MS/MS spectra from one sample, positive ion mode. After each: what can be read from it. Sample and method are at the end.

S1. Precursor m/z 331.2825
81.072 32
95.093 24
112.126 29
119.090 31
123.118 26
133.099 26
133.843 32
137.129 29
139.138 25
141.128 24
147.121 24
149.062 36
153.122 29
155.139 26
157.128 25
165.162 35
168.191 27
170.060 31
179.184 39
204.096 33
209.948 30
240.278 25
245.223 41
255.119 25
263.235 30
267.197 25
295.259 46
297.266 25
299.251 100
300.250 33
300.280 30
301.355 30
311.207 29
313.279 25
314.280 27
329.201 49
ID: Ion formula probably C19H39O4+. Much of the strong signal is not assigned to this ion. It comes off at 397 s.

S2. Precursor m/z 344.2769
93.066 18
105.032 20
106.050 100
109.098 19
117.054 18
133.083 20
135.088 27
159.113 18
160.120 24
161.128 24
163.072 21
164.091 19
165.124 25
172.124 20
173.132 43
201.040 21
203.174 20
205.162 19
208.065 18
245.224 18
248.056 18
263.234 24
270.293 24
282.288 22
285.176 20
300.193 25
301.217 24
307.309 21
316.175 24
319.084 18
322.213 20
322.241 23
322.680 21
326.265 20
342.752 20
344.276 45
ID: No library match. Ranked ion formulas (unconfirmed): C19H38NO4+ 0.55. If right, neutral C19H37NO4, [M+H]+. Assuming C19H38NO4+: peaks explained: 263.234 C18H31O+, 245.224 C18H29+, 173.132 C13H17+, 164.091 C6H14NO4+, 117.054 C5H9O3+, 106.050 C3H8NO3+, 105.032 C7H5O+. Mass differences fit H2O to 326.265. It comes off at 399 s.

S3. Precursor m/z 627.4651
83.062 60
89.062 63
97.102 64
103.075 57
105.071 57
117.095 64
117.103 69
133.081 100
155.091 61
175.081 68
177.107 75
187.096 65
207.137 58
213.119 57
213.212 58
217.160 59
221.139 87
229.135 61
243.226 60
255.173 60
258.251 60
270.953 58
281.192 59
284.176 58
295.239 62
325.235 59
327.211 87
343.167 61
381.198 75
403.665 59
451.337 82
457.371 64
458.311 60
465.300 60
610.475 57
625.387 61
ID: Ion formula probably C32H67O11+. A better scan would help confirm this. Much of the strong signal is not assigned to this ion. It comes off at 406 s.

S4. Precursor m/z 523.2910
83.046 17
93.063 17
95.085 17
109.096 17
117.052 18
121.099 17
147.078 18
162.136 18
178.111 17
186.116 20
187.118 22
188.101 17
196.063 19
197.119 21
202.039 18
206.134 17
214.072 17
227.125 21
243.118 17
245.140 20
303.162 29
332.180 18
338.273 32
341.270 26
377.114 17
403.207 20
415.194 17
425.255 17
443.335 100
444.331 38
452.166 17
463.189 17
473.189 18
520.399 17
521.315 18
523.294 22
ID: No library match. Formula: undetermined. Mass differences fit SO3 to 443.335. By mass alone: 95.085 C7H11+. It comes off at 402 s.

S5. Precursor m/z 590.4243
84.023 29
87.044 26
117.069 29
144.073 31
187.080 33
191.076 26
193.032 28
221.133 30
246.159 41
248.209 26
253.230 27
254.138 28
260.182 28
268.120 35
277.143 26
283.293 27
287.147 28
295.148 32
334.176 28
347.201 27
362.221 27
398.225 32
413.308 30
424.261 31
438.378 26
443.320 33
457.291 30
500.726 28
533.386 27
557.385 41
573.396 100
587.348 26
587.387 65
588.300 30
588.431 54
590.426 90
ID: Ion formula probably C31H60NO9+. A better scan would help confirm this. It comes off at 398 s.

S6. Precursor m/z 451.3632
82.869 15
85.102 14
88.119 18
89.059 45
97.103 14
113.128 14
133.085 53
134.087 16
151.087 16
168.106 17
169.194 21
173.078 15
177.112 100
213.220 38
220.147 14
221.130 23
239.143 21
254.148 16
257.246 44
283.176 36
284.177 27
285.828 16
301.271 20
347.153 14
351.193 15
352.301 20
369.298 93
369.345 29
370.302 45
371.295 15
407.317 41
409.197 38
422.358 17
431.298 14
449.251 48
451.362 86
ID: Ion formula probably C24H51O7+. Another ion of the same compound would help confirm this. It comes off at 409 s.

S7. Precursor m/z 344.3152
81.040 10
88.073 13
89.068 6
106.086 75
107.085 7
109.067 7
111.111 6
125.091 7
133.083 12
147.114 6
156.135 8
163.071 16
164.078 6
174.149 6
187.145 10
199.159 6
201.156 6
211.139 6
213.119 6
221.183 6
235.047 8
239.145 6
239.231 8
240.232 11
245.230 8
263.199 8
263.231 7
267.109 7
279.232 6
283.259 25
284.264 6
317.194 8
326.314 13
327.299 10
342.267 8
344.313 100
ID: Ion formula C20H42NO3+; adduct and structure open. It comes off at 407 s.

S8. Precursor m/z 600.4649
85.102 5
89.060 16 (C4H9O2+)
91.079 4
113.135 5
117.091 9 (C6H13O2+)
127.145 7
133.085 24 (C6H13O3+)
149.100 4
163.120 5
163.148 4 (C12H19+)
166.081 6
169.192 6
176.106 5 (C11H14NO+)
177.115 6 (C11H15NO+•)
183.206 4
213.128 6 (C15H17O+)
215.141 5
265.156 7
282.269 5
297.235 4
301.271 8 (C18H37O3+)
319.815 5
327.204 4
355.731 4
415.257 7
415.307 5
510.421 4
571.387 5
580.379 4
583.444 46 (C30H63O10+ (loss of NH3))
583.505 5
584.444 11
585.442 7
598.383 5
598.474 6
600.468 100 (C30H66NO10+ precursor)
ID: [M+NH4]+ of C30H62O10; a weak lead is Polidocanol, CCCCCCCCCCCCOCCOCCOCCOCCOCCOCCOCCOCCOCCO or something close to it. It comes off at 406 s.
Ranked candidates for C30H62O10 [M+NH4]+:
  Polidocanol, CCCCCCCCCCCCOCCOCCOCCOCCOCCOCCOCCOCCOCCO (0.62)
  not listed (0.38)

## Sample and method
Organism: Homo sapiens
Mass spectrometer: maXis
This injection: clinical group: healthy; method: C18 reverse phase, ESI positive, maXis Impact HD; extract: ethanol-water (1:1); material: skin swab, pinky finger
Project: Forensic study, swabs of hands and objects, 80 volunteers.
Keywords: Forensic, Objects, Human habitat, Hands, Skin, Swab
